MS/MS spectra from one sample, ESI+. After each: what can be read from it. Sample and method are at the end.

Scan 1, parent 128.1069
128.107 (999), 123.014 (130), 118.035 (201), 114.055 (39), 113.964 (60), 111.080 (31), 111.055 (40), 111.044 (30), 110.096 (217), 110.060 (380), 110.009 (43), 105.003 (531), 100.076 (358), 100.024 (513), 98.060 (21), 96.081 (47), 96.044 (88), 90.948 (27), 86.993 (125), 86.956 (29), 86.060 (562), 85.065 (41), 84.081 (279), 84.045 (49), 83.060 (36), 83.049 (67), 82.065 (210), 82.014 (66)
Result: Ion C7H14NO+, likely [M+H]+ of C7H13NO; structure open. Eluted at 23 s.

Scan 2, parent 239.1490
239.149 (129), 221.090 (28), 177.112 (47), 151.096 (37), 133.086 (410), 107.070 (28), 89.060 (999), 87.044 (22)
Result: Likely pentaethylene glycol, OCCOCCOCCOCCOCCO (C10H22O6, [M+H]+). Eluted at 53 s.
Structure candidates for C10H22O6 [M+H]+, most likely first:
  90% pentaethylene glycol, OCCOCCOCCOCCOCCO
  10% none of these
Peak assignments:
  239.149 precursor
  177.112 C8H17O4+ from *CCOCCOCCOCCO
  133.086 C6H13O3+ from *CCOCCOCCO
  89.060 C4H9O2+ from *CCOCCO

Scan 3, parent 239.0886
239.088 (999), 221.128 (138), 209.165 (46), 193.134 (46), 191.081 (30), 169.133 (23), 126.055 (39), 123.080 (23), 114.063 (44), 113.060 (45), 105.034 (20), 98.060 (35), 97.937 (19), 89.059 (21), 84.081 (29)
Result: Low-mass fragments fit 89.059 C4H9O2+, 84.081 C5H10N+. Eluted at 134 s.

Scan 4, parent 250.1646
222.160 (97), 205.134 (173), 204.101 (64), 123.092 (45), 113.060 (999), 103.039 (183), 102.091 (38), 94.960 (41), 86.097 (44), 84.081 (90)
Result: Low-mass fragments fit 103.039 C4H7O3+, 84.081 C5H10N+. Candidate ion formulas, none certain: C11H24NO5+ 0.44. Eluted at 138 s.

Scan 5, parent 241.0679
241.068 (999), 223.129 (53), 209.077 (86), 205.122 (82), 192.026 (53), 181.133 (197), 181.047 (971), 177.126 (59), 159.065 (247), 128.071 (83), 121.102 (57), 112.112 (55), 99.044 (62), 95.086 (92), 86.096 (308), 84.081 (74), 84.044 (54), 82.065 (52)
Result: Precursor loses C2H4O2 to 181.047. Low-mass fragments fit 99.044 C5H7O2+, 84.044 C4H6NO+, 82.065 C5H8N+. Eluted at 145 s.

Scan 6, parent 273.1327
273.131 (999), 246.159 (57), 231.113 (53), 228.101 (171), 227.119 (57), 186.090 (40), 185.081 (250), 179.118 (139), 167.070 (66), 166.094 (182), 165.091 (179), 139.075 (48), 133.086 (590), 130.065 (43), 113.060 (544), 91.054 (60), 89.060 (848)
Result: Candidate ion formulas, none certain: C13H21O6+ 0.55. The first would be C13H20O6 as [M+H]+. If C13H21O6+: fragment formulas: 185.081 C9H13O4+, 167.070 C9H11O3+, 165.091 C10H13O2+, 139.075 C8H11O2+, 133.086 C6H13O3+, 113.060 C6H9O2+, 91.054 C7H7+, 89.060 C4H9O2+. Eluted at 174 s.

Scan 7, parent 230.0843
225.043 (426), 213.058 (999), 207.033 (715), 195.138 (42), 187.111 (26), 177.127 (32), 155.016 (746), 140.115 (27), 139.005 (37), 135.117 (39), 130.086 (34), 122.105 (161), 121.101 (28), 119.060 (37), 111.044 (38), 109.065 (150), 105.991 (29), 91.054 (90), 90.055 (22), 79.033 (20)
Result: Reads as siloxane background ion. Eluted at 175 s.

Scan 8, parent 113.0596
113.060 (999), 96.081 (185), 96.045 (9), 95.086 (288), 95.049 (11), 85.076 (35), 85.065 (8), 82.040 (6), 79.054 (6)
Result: Tentative composition C6H9O2+. Eluted at 185 s.

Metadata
Organism: Homo sapiens
Mass spectrometer: Q Exactive
Study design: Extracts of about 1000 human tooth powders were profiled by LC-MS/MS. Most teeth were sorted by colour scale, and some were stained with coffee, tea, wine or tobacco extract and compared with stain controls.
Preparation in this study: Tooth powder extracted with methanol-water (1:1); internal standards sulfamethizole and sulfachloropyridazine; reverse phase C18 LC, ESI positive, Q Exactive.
Sample: clinical group: no disease reported; method: C18 reverse phase, ESI positive, Q Exactive; material: tooth powder; extract: methanol-water (1:1)
Study: phase2 1000 teeth
